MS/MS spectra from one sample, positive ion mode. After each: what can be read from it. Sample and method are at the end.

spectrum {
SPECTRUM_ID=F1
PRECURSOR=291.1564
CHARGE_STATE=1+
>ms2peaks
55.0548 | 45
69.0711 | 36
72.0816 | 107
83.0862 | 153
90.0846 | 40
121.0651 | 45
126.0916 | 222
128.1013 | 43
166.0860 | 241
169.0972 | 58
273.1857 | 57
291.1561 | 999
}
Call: Ion formula probably C15H24NaO4+. This spectrum alone may not be enough to confirm it. Eluted at 189 s.

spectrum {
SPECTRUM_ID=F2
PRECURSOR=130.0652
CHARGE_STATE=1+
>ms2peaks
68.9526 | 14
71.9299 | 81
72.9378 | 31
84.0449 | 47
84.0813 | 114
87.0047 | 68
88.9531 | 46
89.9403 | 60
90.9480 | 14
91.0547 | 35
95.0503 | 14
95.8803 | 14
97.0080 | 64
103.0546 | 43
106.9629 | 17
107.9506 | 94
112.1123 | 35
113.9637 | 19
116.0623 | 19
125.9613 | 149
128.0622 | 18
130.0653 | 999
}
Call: Ion formula probably C9H8N+. Eluted at 189 s.

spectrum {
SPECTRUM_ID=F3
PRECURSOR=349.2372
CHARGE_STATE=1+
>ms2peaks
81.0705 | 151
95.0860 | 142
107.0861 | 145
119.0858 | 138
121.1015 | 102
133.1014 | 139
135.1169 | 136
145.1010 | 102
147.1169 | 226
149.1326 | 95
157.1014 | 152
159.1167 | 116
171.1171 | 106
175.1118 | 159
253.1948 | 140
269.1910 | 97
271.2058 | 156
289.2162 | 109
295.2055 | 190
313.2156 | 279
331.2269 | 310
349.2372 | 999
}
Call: [M+H]+ of C21H32O4; a weak lead is Alfadolone, CC12CC(=O)C3C(CCC4CC(O)CCC43C)C1CCC2C(=O)CO or something close to it. Eluted at 189 s.
Candidates for C21H32O4 [M+H]+, with the chance of each: Alfadolone, CC12CC(=O)C3C(CCC4CC(O)CCC43C)C1CCC2C(=O)CO: 0.29 | CC(=O)C1(O)CCC2C3CCC4CC(O)CCC4(C)C3C(=O)CC21C: 0.20 | CC(=O)C1CCC2C3CCC4CC(O)C(O)CC4(C)C3C(=O)CC12C: 0.07 | other: 0.44
Peak assignments: m/z 81.0705 C6H9+ | m/z 95.0860 C7H11+ | m/z 107.0861 C8H11+ | m/z 119.0858 C9H11+ | m/z 121.1015 C9H13+ | m/z 133.1014 C10H13+ | m/z 135.1169 C10H15+ | m/z 145.1010 C11H13+ | m/z 147.1169 C11H15+ | m/z 149.1326 C11H17+ | m/z 157.1014 C12H13+ | m/z 159.1167 C12H15+ | m/z 171.1171 C13H15+ | m/z 175.1118 C12H15O+ | m/z 253.1948 C19H25+ (C2H8O4 lost) | m/z 269.1910 C19H25O+ (C2H8O3 lost) | m/z 271.2058 C19H27O+ (C2H6O3 lost) | m/z 289.2162 C19H29O2+ (C2H4O2 lost) | m/z 295.2055 C21H27O+ (3 H2O lost) | m/z 331.2269 C21H31O3+ (H2O lost) | m/z 349.2372 precursor

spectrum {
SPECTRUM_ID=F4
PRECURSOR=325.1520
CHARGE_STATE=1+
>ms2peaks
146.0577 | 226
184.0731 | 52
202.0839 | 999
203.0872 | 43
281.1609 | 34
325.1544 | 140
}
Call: C17H22N2NaO3+; most likely C17H22N2O3 as [M+Na]+. No structure assigned. Eluted at 190 s.
Peak assignments: m/z 146.0577 C7H9NNaO+ | m/z 184.0731 C10H11NNaO+ | m/z 202.0839 C10H13NNaO2+ | m/z 325.1544 precursor

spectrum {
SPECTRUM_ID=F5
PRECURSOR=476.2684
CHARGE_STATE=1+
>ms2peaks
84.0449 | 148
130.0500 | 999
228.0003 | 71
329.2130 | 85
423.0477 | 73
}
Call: Formula candidates: C23H44NO5P2+ 0.11. Low-mass fragments fit 130.0500 C5H8NO3+, 84.0449 C4H6NO+. Eluted at 191 s.

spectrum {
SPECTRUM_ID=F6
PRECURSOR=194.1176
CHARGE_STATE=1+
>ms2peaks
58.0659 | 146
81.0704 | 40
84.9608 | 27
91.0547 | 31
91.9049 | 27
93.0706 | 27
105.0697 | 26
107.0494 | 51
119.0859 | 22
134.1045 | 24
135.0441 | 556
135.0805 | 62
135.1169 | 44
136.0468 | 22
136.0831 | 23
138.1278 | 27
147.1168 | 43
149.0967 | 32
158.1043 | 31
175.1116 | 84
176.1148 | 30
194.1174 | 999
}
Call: Ion formula C11H16NO2+; adduct and structure open. A better scan would help confirm this. Eluted at 193 s.
Peak assignments: m/z 58.0659 C3H8N+ | m/z 81.0704 C6H9+ | m/z 91.0547 C7H7+ | m/z 93.0706 C7H9+ | m/z 105.0697 C8H9+ (C3H7NO2 lost) | m/z 107.0494 C7H7O+ (C4H9NO lost) | m/z 135.0441 C8H7O2+ (C3H9N lost) | m/z 135.0805 C9H11O+ (C2H5NO lost) | m/z 135.1169 C10H15+ (CHNO2 lost) | m/z 138.1278 C9H16N+ (C2O2 lost) | m/z 149.0967 C10H13O+ (CH3NO lost) | m/z 194.1174 precursor

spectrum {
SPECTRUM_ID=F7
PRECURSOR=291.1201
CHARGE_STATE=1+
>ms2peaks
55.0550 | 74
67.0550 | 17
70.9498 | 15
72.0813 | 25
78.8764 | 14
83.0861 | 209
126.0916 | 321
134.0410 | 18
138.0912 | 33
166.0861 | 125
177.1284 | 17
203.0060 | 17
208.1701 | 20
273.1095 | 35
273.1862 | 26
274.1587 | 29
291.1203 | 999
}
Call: Ion formula probably C14H20NaO5+. A better scan would help confirm this. Eluted at 194 s.

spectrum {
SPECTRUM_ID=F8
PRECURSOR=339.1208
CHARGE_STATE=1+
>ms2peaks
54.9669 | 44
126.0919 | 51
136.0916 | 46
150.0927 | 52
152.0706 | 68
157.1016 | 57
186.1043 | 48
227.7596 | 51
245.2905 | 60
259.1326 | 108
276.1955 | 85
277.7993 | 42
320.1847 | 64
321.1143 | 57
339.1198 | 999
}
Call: Ion formula probably C18H20NaO5+. This ion alone may not settle the call. Eluted at 194 s.

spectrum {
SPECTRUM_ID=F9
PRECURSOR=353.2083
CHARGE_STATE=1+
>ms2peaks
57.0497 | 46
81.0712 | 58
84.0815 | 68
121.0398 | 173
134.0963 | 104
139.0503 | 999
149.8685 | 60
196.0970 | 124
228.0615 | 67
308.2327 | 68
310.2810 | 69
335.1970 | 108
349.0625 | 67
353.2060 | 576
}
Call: Formula candidates: C18H29N2O5+ 0.56. If right, neutral C18H28N2O5, [M+H]+. Assuming C18H29N2O5+: assigned ions: 335.1970 C18H27N2O4+, 196.0970 C10H14NO3+, 139.0503 C6H7N2O2+, 134.0963 C9H12N+, 121.0398 C6H5N2O+, 84.0815 C5H10N+. Eluted at 195 s.

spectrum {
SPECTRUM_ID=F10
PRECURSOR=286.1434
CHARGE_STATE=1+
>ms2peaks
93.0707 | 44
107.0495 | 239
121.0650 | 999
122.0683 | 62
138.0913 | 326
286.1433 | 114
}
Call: Likely 3-(4-hydroxyphenyl)-N-[2-(4-hydroxyphenyl)ethyl]propanamide, O=C(CCc1ccc(O)cc1)NCCc1ccc(O)cc1 (C17H19NO3, [M+H]+). Class: Phenols. Eluted at 197 s.
Candidates for C17H19NO3 [M+H]+, with the chance of each: 3-(4-hydroxyphenyl)-N-[2-(4-hydroxyphenyl)ethyl]propanamide, O=C(CCc1ccc(O)cc1)NCCc1ccc(O)cc1: 0.72 | other: 0.28
Peak assignments: m/z 93.0707 C7H9+ | m/z 107.0495 C7H7O+ hydroxybenzyl | m/z 121.0650 C8H9O+ from *CCc1ccc(O)cc1 | m/z 138.0913 C8H12NO+ from *NCCc1ccc(O)cc1 | m/z 286.1433 precursor

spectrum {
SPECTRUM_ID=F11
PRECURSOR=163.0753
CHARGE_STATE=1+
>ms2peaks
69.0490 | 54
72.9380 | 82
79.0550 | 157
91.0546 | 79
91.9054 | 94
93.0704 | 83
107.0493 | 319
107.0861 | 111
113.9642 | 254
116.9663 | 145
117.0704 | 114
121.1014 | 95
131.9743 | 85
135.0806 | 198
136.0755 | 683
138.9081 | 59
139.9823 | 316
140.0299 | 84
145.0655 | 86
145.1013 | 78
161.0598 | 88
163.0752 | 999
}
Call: Ion formula C10H11O2+; adduct and structure open. Eluted at 198 s.

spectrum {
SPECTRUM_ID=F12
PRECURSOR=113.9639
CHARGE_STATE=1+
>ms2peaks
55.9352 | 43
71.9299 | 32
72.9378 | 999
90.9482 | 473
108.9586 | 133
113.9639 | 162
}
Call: Reads as iron adduct ion (FeC2H4NO+). Eluted at 198 s.

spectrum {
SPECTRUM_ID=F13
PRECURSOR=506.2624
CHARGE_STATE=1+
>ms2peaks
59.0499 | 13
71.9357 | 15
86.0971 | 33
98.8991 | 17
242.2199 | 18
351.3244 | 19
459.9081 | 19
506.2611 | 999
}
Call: Ion formula C27H37N3NaO5+; adduct and structure open. This ion alone may not settle the call. Eluted at 202 s.

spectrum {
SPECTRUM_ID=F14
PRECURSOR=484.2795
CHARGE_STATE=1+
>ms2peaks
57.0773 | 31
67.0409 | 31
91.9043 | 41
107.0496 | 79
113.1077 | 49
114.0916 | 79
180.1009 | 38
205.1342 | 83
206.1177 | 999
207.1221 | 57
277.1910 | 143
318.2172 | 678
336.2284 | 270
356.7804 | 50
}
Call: [M+H]+ of C27H37N3O5; best candidate, uncertain: CC(=O)NCCCCN(CCCNC(=O)CCc1ccc(O)cc1)C(=O)CCc1ccc(O)cc1. Eluted at 202 s.
Candidates for C27H37N3O5 [M+H]+, with the chance of each: CC(=O)NCCCCN(CCCNC(=O)CCc1ccc(O)cc1)C(=O)CCc1ccc(O)cc1: 0.65 | other: 0.35
Peak assignments: m/z 107.0496 C7H7O+ | m/z 113.1077 C6H13N2+ | m/z 114.0916 C6H12NO+ | m/z 205.1342 C12H17N2O+ | m/z 206.1177 C12H16NO2+ | m/z 277.1910 C16H25N2O2+ | m/z 318.2172 C18H28N3O2+ | m/z 336.2284 C18H30N3O3+

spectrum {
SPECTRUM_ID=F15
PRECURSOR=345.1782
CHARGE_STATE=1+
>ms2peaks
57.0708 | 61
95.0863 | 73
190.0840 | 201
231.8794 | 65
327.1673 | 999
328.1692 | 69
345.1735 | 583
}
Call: Formula candidates: C20H23F2N2O+ 0.96. If right, neutral C20H22F2N2O, [M+H]+. Assuming C20H23F2N2O+: fragments: 327.1673 C20H21F2N2+, 95.0863 C7H11+, 57.0708 C4H9+. Eluted at 202 s.

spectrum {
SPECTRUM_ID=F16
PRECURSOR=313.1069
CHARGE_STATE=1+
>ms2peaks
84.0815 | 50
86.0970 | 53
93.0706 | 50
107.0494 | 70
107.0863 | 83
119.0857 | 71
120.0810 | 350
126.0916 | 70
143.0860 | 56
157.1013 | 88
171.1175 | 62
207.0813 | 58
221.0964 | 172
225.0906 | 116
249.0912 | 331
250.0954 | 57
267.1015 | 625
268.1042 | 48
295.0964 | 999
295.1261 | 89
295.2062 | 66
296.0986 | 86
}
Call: Neutral losses: H2O to 295.0964, CH2O2 to 267.1015, CH2O2 + H2O to 249.0912. Low-mass fragments fit 171.1175 C13H15+, 157.1013 C12H13+, 143.0860 C11H11+, 126.0916 C7H12NO+, 120.0810 C8H10N+, 119.0857 C9H11+, 107.0863 C8H11+, 107.0494 C7H7O+, 86.0970 C5H12N+. Eluted at 203 s.

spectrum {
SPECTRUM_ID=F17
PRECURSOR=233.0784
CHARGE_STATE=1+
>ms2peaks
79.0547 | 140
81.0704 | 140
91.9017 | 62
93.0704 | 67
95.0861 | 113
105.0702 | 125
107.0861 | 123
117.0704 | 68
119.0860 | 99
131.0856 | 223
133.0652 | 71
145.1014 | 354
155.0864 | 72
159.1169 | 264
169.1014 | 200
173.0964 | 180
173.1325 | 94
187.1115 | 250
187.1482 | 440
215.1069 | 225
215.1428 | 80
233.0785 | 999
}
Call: C11H14NaO4+; most likely C11H14O4 as [M+Na]+. No structure assigned. Eluted at 205 s.

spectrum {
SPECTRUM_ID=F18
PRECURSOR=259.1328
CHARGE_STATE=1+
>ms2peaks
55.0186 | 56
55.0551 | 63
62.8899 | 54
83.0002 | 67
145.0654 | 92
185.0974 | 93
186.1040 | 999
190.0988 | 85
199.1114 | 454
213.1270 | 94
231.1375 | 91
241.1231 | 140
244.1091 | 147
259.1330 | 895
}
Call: C16H19O3+; most likely C16H18O3 as [M+H]+. No structure assigned. Eluted at 207 s.
Peak assignments: m/z 55.0186 C3H3O+ | m/z 55.0551 C4H7+ | m/z 145.0654 C10H9O+ | m/z 185.0974 C13H13O+ (C3H6O2 lost) | m/z 186.1040 C13H14O+• | m/z 199.1114 C14H15O+ (C2H4O2 lost) | m/z 213.1270 C15H17O+ (CH2O2 lost) | m/z 231.1375 C15H19O2+ (CO lost) | m/z 241.1231 C16H17O2+ (H2O lost) | m/z 244.1091 C15H16O3+• | m/z 259.1330 precursor

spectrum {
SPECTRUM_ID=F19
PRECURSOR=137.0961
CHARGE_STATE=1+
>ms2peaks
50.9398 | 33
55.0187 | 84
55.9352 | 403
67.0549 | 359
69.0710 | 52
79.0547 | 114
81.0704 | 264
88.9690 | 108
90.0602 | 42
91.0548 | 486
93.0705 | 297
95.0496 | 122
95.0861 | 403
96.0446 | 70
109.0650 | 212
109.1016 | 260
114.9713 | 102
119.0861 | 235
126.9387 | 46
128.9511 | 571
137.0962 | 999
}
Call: Ion formula C9H13O+; adduct and structure open. Eluted at 209 s.
Peak assignments: m/z 55.0187 C3H3O+ (C6H10 lost) | m/z 67.0549 C5H7+ (C4H6O lost) | m/z 69.0710 C5H9+ (C4H4O lost) | m/z 79.0547 C6H7+ (C3H6O lost) | m/z 81.0704 C6H9+ (C3H4O lost) | m/z 91.0548 C7H7+ (C2H6O lost) | m/z 93.0705 C7H9+ (C2H4O lost) | m/z 95.0496 C6H7O+ (C3H6 lost) | m/z 95.0861 C7H11+ (C2H2O lost) | m/z 109.0650 C7H9O+ (C2H4 lost) | m/z 109.1016 C8H13+ (CO lost) | m/z 119.0861 C9H11+ (H2O lost) | m/z 137.0962 precursor

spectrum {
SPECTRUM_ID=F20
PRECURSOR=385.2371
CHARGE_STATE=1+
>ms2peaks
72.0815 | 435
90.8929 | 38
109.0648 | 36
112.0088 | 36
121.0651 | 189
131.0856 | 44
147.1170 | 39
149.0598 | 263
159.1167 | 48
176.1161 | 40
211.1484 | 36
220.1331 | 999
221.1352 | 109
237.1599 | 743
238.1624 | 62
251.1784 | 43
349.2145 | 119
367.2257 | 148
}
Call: Ion formula C24H33O4+; adduct and structure open. A better scan would help confirm this. Some main peaks are unassigned, so the spectrum may be mixed. Eluted at 210 s.

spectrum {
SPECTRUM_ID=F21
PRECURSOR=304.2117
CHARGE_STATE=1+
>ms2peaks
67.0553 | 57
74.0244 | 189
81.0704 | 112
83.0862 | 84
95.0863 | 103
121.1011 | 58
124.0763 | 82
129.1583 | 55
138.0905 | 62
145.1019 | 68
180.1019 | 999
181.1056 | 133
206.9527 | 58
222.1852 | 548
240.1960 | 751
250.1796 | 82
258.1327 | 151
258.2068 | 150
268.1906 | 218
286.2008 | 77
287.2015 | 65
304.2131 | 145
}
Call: C15H30NO5+; most likely C15H29NO5 as [M+H]+. No structure assigned. Class: Carboxylic acids and derivatives. Eluted at 214 s.
Peak assignments: m/z 67.0553 C5H7+ | m/z 74.0244 C2H4NO2+ | m/z 81.0704 C6H9+ | m/z 83.0862 C6H11+ | m/z 95.0863 C7H11+ | m/z 121.1011 C9H13+ | m/z 124.0763 C7H10NO+ | m/z 145.1019 C11H13+ | m/z 222.1852 C14H24NO+ (CH6O4 lost) | m/z 240.1960 C14H26NO2+ (CH2O2 + H2O lost) | m/z 258.2068 C14H28NO3+ (CH2O2 lost) | m/z 268.1906 C15H26NO3+ (2 H2O lost) | m/z 304.2131 precursor

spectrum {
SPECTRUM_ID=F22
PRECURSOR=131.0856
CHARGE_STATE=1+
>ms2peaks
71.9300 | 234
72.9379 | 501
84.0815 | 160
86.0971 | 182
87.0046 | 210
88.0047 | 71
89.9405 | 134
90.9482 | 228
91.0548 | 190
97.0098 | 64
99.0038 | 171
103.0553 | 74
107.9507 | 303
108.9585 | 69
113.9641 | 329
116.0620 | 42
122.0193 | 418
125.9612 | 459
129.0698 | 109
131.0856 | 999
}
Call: Neutral losses: C2H4 to 103.0553. Low-mass fragments fit 129.0698 C10H9+, 91.0548 C7H7+. Eluted at 215 s.

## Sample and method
Sample origin: Rattus norvegicus
MS platform: Q Exactive
Study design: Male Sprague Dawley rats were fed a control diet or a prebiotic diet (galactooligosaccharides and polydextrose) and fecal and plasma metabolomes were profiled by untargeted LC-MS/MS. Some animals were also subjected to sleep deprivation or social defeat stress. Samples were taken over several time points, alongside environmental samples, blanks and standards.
Extract: methanol-water methanol-water (1:1)
Time: time point 4
Sleep: sleep deprivation
Material: feces
Strain: Sprague Dawley
Method: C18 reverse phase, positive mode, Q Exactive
Latitude and longitude as deposited: 42.06 N, 87.67 W
Treatment: prebiotic diet (GOS and polydextrose)
Dataset: ONR Primary - Stool and Plasma
